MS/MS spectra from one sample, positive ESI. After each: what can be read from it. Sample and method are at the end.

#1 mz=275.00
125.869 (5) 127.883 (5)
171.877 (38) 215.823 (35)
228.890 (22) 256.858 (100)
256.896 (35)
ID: Reads as inorganic or metal-containing ion. tR 8 s.

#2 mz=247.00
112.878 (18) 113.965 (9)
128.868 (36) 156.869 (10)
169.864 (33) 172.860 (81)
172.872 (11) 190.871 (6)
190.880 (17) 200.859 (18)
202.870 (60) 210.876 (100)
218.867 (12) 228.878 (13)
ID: Reads as inorganic or metal-containing ion. tR 8 s.

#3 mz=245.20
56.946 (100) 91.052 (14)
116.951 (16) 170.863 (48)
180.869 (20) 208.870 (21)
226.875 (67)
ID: Reads as inorganic or metal-containing ion. A better scan would help confirm this. tR 7 s.

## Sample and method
Instrument: ABI Sciex 5600 TripleTOF
Study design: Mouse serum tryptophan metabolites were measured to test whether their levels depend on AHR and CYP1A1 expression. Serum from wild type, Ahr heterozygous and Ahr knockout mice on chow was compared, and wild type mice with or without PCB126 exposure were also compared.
Run type: standard
Sample: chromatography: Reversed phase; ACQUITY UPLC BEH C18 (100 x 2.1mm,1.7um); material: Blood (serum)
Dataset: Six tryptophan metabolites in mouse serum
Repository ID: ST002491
